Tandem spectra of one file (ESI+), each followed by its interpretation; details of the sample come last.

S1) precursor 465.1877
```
'55.0548','37' "C4H7+"
'57.0704','50' "C4H9+"
'67.0547','40' "C5H7+"
'69.0703','51' "C5H9+"
'81.0701','115' "C6H9+"
'83.0856','54' "C6H11+"
'89.0598','50'
'93.0699','59' "C7H9+"
'95.0855','94' "C7H11+"
'97.1012','62' "C7H13+"
'105.0698','50' "C8H9+"
'107.0855','79' "C8H11+"
'109.0648','123' "C7H9O+"
'109.1012','77' "C8H13+"
'115.0755','58' "C6H11O2+"
'119.0856','45' "C9H11+"
'121.1011','71' "C9H13+"
'123.1168','37' "C9H15+"
'125.0961','62' "C8H13O+"
'126.0220','100'
'133.1011','39' "C10H13+"
'135.1167','59' "C10H15+"
'145.1014','35' "C11H13+"
'147.1169','49' "C11H15+"
'149.0596','42' "C9H9O2+"
'149.1323','34' "C11H17+"
'159.1170','40' "C12H15+"
'161.1323','50' "C12H17+"
'201.1640','38' "C15H21+"
'265.2528','106'
'326.2683','35'
'401.3051','50'
'419.3146','36'
'429.2999','62'
'447.3032','63'
'465.1882','999' "C25H30NaO7+ (precursor)"
```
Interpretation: Likely formula C25H30O7 ([M+Na]+, ion C25H30NaO7+). This ion alone may not settle the call. Confidence 0.87. Observed at 242 s.

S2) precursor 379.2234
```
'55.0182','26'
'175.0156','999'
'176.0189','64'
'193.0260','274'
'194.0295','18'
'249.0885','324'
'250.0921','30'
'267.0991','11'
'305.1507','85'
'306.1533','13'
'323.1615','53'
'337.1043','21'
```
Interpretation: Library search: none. Formula candidates: C18H36O6P+, score 0.44. Observed at 242 s.

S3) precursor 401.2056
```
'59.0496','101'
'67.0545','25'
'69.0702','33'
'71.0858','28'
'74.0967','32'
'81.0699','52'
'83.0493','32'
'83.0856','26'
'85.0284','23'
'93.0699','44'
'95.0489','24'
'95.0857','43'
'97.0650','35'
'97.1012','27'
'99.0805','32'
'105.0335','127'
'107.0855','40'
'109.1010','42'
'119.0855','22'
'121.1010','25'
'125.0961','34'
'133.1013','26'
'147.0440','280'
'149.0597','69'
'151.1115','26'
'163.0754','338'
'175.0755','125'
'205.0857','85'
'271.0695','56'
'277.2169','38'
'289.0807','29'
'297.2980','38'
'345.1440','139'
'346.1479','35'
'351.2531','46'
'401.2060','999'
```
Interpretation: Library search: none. Formula candidates: C22H29N2O5+, score 0.08. Neutral losses: C4H8 to 345.1440. By mass alone: 133.1013 C10H13+, 121.1010 C9H13+, 119.0855 C9H11+, 109.1010 C8H13+, 107.0855 C8H11+, 97.1012 C7H13+, 95.0857 C7H11+, 93.0699 C7H9+, 85.0284 C4H5O2+, 83.0856 C6H11+, 81.0699 C6H9+, 74.0967 C4H12N+, 71.0858 C5H11+, 69.0702 C5H9+, 67.0545 C5H7+, 59.0496 C3H7O+. Observed at 242 s.

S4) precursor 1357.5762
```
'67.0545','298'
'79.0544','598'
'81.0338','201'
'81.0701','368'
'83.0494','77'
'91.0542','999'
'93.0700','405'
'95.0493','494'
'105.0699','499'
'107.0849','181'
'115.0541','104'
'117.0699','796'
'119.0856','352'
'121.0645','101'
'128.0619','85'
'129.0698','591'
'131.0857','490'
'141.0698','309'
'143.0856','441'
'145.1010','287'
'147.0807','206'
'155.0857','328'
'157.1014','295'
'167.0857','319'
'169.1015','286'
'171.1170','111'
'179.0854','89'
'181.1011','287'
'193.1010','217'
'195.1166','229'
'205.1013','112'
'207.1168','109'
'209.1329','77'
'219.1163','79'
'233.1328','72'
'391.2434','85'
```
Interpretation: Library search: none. No confident formula. By mass alone: 171.1170 C13H15+, 169.1015 C13H13+, 157.1014 C12H13+, 155.0857 C12H11+, 145.1010 C11H13+, 143.0856 C11H11+, 141.0698 C11H9+, 131.0857 C10H11+, 129.0698 C10H9+, 119.0856 C9H11+, 117.0699 C9H9+, 115.0541 C9H7+, 107.0849 C8H11+, 105.0699 C8H9+, 93.0700 C7H9+, 91.0542 C7H7+, 81.0701 C6H9+, 79.0544 C6H7+, 67.0545 C5H7+. Possible markers: 91.0542 (benzyl or tropylium). Observed at 243 s.

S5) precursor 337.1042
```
'55.0547','9' "C4H7+"
'57.0704','10' "C4H9+"
'67.0546','9' "C5H7+"
'69.0701','13' "C5H9+"
'71.0859','7' "C5H11+"
'79.0543','9' "C6H7+"
'81.0701','28' "C6H9+"
'83.0857','8' "C6H11+"
'93.0699','19' "C7H9+"
'95.0855','18' "C7H11+"
'98.9837','7'
'99.0805','9' "C6H11O+"
'107.0855','10' "C8H11+"
'109.0650','17' "C7H9O+"
'109.1012','12' "C8H13+"
'121.1013','9' "C9H13+"
'123.1168','9'
'125.0960','11' "C8H13O+"
'127.0751','8' "C7H11O2+"
'133.1011','7' "C10H13+"
'195.1007','6' "C11H15O3+"
'225.0524','18' "C12H10NaO3+"
'319.2274','12'
'337.1045','999' "C18H18NaO5+ (precursor)"
```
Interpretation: Likely formula C18H18O5 ([M+Na]+, ion C18H18NaO5+). This scan alone may not settle the call. Confidence 0.84. Observed at 243 s.

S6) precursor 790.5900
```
'57.0340','74' "C3H5O+"
'59.0496','999' "C3H7O+"
'60.0530','24'
'87.0443','13'
'89.0598','10'
'99.0805','23'
'101.0962','16'
'104.1071','19'
'115.0755','52' "C6H11O2+"
'117.0910','356' "C6H13O2+"
'118.0945','17'
'175.1329','127' "C9H19O3+"
'184.0734','13'
'233.1747','36'
'447.3478','21'
```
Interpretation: [M+NH4]+ of C39H80O14, probably CC(O)COC(C)COC(C)COC(C)COC(C)COC(C)COC(C)COC(C)COC(C)COC(C)COC(C)COC(C)COC(C)CO. Class: Organooxygen compounds. Confidence 0.77. Observed at 244 s.
Structure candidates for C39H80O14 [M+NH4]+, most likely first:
CC(O)COC(C)COC(C)COC(C)COC(C)COC(C)COC(C)COC(C)COC(C)COC(C)COC(C)COC(C)COC(C)CO (77%)
none of these (23%)

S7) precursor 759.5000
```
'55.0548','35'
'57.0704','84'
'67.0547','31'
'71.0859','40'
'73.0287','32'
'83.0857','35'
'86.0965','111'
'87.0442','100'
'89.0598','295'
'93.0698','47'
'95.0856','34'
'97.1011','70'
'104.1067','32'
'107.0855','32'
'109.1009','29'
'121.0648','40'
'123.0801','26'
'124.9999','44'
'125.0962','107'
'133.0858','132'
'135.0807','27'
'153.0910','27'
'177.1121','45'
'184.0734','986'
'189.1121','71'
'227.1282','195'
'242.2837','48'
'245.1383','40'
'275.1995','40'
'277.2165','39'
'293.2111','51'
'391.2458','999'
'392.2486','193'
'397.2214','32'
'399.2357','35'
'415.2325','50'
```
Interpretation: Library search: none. No confident formula. By mass alone: 97.1011 C7H13+, 89.0598 C4H9O2+, 87.0442 C4H7O2+, 86.0965 C5H12N+, 57.0704 C4H9+. Possible markers: 89.0598 (polyethylene glycol unit). Observed at 244 s.

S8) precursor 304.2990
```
'57.0704','7'
'58.0656','180' "C3H8N+"
'69.0702','10'
'71.0859','9'
'81.0699','9'
'85.0649','7'
'91.0543','519' "C7H7+"
'92.0576','34'
'95.0855','10'
'99.0806','6'
'107.0854','7'
'109.1012','8'
'121.1013','8'
'133.1012','6'
'179.1068','8'
'191.1064','6'
'212.2374','265' "C14H30N+"
'213.2408','38'
'269.2112','7'
'275.1279','8'
'304.2993','999' "C21H38N+ (precursor)"
```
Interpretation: Tentatively Benzododecinium, CCCCCCCCCCCC[N+](C)(C)Cc1ccccc1 or a related isomer (C21H38N, [M]+). Confidence 0.54. Observed at 244 s.
Structure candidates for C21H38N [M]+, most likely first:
Benzododecinium, CCCCCCCCCCCC[N+](C)(C)Cc1ccccc1 (54%)
none of these (46%)

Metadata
Organism: Homo sapiens
MS platform: Q Exactive
Study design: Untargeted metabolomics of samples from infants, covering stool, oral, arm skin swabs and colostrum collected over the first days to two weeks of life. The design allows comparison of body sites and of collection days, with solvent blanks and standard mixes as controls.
Extract: ethanol-water (9:1)
Time: day 14
Material: feces
Method: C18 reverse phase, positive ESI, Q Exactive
Keywords: SEED, untargeted metabolomics, fecal
